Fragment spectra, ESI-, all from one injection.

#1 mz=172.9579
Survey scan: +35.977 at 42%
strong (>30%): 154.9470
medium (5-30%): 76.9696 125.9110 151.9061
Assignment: Likely inorganic or metal-containing ion. tR 1184 s. Energy setting: 35.

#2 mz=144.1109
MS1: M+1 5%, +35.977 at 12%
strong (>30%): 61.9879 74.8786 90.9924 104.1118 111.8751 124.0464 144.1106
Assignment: Best ion formula, uncertain: C8H15O2-. The selected precursor is its M+1 isotope peak. tR 1184 s. Energy setting: 35.

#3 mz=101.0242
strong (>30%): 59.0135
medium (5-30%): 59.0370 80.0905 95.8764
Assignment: Best ion formula, uncertain: C4H5O3-. tR 1184 s. Energy setting: 35.
Assigned peaks: m/z 59.0135 C2H3O2- (C2H2O lost)

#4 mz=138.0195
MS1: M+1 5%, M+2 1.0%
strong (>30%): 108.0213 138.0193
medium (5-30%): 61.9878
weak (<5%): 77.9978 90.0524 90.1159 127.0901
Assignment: Ion formula C6H4NO3-; adduct and structure open. tR 1185 s. Energy setting: 35.

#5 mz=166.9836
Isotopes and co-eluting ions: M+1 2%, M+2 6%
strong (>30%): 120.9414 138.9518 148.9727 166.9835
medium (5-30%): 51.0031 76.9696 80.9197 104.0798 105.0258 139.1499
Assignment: Likely inorganic or metal-containing ion. tR 1185 s. Energy setting: 35.

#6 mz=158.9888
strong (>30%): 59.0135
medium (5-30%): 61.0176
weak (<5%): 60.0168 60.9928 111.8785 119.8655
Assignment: Formula candidates: C3H8ClO3S- (66% of fragment height). The spectrum may be mixed. tR 1185 s. Energy setting: 35.

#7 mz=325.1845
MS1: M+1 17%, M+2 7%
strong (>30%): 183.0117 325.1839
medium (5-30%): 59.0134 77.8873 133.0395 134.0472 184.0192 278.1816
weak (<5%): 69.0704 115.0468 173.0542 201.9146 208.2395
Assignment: C18H29O3S-; most likely C18H30O3S as [M-H]-. No structure assigned. This scan alone may not settle the call. tR 1186 s. Energy setting: 35.
Assigned peaks: m/z 325.1839 C18H29O3S- (precursor) | m/z 184.0192 C8H8O3S-• | m/z 183.0117 C8H7O3S- (C10H22 lost) | m/z 69.0704 C5H9- | m/z 59.0134 C2H3O2-
Candidates for C18H30O3S [M-H]-, with the chance of each: 4-dodecan-3-ylbenzenesulfonic acid, CCCCCCCCCC(CC)c1ccc(S(=O)(=O)O)cc1, p=0.15 | 4-dodecan-2-ylbenzenesulfonic acid, CCCCCCCCCCC(C)c1ccc(S(=O)(=O)O)cc1, p=0.10 | Dodecylbenzenesulfonic acid, CCCCCCCCCCCCc1ccc(S(=O)(=O)O)cc1, p=0.10 | 4-dodecan-4-ylbenzenesulfonic acid, CCCCCCCCC(CCC)c1ccc(S(=O)(=O)O)cc1, p=0.03 | 4-dodecan-5-ylbenzenesulfonic acid, CCCCCCCC(CCCC)c1ccc(S(=O)(=O)O)cc1, p=0.03 | other, p=0.59

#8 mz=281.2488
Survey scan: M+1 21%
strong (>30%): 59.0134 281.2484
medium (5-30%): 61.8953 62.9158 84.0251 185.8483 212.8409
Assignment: Best ion formula, uncertain: C18H33O2-. tR 1186 s. Energy setting: 35.

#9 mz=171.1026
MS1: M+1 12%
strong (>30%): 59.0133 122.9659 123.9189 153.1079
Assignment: Ion formula C9H15O3-; adduct and structure open. Some main peaks are unassigned, so the spectrum may be mixed. tR 1186 s. Energy setting: 35.

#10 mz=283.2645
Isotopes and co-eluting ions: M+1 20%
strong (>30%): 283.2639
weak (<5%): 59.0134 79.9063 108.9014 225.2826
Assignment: C18H35O2-; most likely C18H36O2 as [M-H]-. No structure assigned. tR 1186 s. Energy setting: 35.

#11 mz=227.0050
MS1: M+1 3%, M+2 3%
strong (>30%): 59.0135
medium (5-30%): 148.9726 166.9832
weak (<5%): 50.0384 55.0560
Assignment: Losses from the precursor: C2H4O2 to 166.9832. Formula candidates: C8H8N2O2PS- (66% of fragment height). tR 1187 s. Energy setting: 35.

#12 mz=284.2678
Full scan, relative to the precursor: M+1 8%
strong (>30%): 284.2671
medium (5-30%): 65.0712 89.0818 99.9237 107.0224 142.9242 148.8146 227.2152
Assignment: Best ion formula, uncertain: C18H35O2-. The selected precursor is its M+1 isotope peak. tR 1187 s. Energy setting: 35.

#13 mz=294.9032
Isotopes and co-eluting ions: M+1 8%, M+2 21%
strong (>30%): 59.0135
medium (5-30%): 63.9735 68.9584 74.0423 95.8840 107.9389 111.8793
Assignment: Likely salt cluster ion: C4H6O8ClK2-. This scan alone may not settle the call. tR 1188 s. Energy setting: 35.

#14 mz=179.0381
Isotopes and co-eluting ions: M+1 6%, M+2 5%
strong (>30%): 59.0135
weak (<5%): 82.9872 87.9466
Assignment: C6H11O4S-; most likely C6H12O4S as [M-H]-. No structure assigned. tR 1188 s. Energy setting: 35.
Assigned peaks: m/z 59.0135 C2H3O2- (C4H8O2S lost)

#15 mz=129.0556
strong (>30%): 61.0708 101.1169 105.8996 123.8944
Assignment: Best ion formula, uncertain: C6H9O3-. Some main peaks are unassigned, so the spectrum may be mixed. tR 1188 s. Energy setting: 35.

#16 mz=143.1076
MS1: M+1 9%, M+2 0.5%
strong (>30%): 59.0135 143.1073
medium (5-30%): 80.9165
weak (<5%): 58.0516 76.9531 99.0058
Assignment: C8H15O2-; most likely C8H16O2 as [M-H]-. No structure assigned. tR 1188 s. Energy setting: 35.
Assigned peaks: m/z 143.1073 C8H15O2- (precursor) | m/z 59.0135 C2H3O2- (C6H12 lost)
Candidates for C8H16O2 [M-H]-, with the chance of each: octanoate, CCCCCCCC(=O)O, p=0.33 | Hexyl acetate, CCCCCCOC(C)=O, p=0.04 | other, p=0.63

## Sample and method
Source: Vibrio cholerae
Instrument: Thermo Fusion Orbitrap
This injection: strain: N16961 background; method: hilic neg; material: bacterial cells
Study: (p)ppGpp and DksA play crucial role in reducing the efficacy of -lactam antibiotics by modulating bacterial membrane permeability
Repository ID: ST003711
